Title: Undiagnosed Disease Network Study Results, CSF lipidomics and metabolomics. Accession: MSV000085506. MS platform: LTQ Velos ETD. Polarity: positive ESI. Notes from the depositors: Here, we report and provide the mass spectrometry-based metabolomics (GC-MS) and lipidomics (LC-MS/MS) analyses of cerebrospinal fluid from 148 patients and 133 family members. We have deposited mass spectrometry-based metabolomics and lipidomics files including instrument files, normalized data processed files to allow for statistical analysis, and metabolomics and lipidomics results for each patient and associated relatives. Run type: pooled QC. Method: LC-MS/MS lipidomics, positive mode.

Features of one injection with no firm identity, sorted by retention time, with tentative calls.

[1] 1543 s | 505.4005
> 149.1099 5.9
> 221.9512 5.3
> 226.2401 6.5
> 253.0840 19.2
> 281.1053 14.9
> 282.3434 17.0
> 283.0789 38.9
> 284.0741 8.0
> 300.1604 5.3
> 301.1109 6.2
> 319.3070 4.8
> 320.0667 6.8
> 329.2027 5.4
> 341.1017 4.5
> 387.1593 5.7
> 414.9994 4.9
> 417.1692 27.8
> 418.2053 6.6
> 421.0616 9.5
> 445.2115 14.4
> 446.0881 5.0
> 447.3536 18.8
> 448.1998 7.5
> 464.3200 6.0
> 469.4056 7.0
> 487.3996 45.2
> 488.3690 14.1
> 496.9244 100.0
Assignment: Tentative composition C30H53N2O4+. This scan alone may not settle the call. Much of the strong signal is not assigned to this ion.

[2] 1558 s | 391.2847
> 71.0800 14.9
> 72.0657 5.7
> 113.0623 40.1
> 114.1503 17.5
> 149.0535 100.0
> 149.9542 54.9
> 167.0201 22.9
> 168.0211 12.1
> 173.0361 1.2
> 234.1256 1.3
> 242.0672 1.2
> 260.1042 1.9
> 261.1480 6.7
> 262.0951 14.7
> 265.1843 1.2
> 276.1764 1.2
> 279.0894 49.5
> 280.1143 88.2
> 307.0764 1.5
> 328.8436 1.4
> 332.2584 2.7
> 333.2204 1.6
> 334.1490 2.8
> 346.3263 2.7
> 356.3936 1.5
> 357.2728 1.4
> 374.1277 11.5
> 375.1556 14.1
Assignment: Tentative composition C24H39O4+. Much of the strong signal is not assigned to this ion.

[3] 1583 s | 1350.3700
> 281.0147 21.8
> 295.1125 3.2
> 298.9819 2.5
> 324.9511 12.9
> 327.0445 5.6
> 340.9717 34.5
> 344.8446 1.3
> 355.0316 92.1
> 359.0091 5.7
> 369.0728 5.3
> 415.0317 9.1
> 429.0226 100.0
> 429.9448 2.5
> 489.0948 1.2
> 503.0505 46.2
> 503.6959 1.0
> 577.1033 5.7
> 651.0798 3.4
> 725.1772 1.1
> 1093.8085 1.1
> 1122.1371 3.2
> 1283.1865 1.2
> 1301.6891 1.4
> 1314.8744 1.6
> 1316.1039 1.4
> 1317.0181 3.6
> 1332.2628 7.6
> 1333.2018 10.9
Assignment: Reads as siloxane background ion. This scan alone may not settle the call. (p = 0.93)

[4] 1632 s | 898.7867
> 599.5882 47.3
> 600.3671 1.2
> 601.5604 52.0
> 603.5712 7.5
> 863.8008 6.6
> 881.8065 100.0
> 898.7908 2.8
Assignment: Tentative composition C57H104NO6+. This scan alone may not settle the call. Much of the strong signal is not assigned to this ion.

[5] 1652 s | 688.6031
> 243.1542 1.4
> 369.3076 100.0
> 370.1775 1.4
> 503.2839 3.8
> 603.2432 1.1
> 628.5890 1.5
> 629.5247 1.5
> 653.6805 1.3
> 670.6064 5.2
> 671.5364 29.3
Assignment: Tentative composition C47H78NO2+. This scan alone may not settle the call. Much of the strong signal is not assigned to this ion.

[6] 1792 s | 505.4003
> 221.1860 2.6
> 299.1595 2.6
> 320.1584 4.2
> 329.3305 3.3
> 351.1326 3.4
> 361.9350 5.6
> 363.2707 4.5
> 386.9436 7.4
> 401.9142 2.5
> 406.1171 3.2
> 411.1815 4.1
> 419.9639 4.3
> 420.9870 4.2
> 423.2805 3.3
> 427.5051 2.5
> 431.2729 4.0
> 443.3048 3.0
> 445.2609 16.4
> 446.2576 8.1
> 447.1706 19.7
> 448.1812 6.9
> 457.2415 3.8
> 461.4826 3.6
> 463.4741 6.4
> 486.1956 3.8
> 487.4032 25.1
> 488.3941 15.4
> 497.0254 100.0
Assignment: Tentative composition C30H53N2O4+. This scan alone may not settle the call. Much of the strong signal is not assigned to this ion.
